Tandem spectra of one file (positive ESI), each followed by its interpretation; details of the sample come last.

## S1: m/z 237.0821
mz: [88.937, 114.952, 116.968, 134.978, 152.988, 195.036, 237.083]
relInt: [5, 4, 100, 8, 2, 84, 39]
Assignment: Likely calcium adduct ion: CaC8H21O3S+. Elutes at 11.3 min.

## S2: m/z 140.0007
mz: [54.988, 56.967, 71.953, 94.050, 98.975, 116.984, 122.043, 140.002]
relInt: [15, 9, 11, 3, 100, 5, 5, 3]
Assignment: Reads as inorganic or metal-containing ion. Elutes at 18.4 min.

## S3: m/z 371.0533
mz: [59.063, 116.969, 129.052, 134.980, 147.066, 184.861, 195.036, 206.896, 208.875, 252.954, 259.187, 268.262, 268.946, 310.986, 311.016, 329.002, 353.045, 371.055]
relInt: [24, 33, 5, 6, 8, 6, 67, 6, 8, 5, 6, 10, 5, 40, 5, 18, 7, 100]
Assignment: Reads as metal adduct ion. This scan alone may not settle the call. Elutes at 11.3 min.

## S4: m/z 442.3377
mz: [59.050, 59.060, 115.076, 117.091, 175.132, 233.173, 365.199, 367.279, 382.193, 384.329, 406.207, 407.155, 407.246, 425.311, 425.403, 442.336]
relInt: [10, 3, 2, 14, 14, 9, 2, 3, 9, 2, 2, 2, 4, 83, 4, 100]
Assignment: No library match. No formula scored well. Mass differences fit NH3 to 425.311. Elutes at 9.9 min.

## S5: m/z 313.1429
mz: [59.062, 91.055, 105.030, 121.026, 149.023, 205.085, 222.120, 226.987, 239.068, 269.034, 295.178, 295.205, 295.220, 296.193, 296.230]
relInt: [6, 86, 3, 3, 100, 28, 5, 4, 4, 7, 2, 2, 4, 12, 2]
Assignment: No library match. Formula candidates: C19H21O4+ 0.94. If right, neutral C19H20O4, [M+H]+. Under C19H21O4+: assigned ions: 205.085 C12H13O3+, 149.023 C8H5O3+, 91.055 C7H7+. Elutes at 11.8 min.

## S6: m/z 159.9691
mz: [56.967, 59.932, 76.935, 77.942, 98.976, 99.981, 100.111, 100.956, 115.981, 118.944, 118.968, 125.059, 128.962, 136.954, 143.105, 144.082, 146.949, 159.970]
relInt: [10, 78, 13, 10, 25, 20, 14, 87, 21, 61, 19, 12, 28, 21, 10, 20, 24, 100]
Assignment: Reads as inorganic or metal-containing ion. Elutes at 18.2 min.

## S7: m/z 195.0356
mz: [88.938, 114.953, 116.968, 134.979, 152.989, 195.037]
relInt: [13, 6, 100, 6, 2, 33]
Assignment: Reads as inorganic or metal-containing ion. Elutes at 10.8 min.

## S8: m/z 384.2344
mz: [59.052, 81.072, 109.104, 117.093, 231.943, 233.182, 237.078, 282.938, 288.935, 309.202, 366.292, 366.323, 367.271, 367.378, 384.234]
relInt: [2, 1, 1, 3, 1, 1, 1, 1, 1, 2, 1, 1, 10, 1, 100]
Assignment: Ion formula C18H35NNaO6+; adduct and structure open. This ion alone may not settle the call. Elutes at 11.1 min.

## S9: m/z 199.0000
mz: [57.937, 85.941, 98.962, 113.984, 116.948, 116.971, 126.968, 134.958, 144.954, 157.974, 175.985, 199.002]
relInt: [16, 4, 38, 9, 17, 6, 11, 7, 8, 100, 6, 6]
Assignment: Reads as inorganic or metal-containing ion. Elutes at 18.4 min.

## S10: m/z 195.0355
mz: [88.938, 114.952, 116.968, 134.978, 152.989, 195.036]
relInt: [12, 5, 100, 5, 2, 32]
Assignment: Reads as inorganic or metal-containing ion. Elutes at 11.3 min.

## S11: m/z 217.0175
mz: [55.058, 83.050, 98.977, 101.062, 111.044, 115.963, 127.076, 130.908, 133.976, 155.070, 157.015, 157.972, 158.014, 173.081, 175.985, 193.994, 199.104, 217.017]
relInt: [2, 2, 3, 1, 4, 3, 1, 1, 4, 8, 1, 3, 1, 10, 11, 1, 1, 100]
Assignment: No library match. No formula scored well. By mass alone: 83.050 C5H7O+. Elutes at 9.7 min.

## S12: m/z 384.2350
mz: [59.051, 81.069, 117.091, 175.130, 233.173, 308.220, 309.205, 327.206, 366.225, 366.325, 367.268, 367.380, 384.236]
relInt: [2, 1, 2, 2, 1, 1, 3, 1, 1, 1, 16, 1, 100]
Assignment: Ion formula C18H35NNaO6+; adduct and structure open. This ion alone may not settle the call. Elutes at 11.3 min.

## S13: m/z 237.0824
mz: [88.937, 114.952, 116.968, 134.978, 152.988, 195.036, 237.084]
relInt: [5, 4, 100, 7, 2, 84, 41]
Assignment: Likely calcium adduct ion: CaC8H21O3S+. Elutes at 10.8 min.

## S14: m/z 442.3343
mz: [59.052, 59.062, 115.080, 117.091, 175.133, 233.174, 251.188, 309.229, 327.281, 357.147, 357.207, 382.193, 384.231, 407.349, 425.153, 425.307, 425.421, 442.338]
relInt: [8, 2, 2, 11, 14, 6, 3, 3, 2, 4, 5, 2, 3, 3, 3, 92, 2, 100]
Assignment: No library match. Formula candidates: C25H48NO3S+ 0.49. Mass differences fit NH3 to 425.307. Elutes at 11.4 min.

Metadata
Organism or sample type: Homo sapiens
Run details: run type: standard; method: positive mode; material: lipid standards
Dataset: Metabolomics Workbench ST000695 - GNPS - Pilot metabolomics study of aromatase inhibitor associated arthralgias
Keywords: Metabolomics Workbench, ST000695, MS analysis
Repository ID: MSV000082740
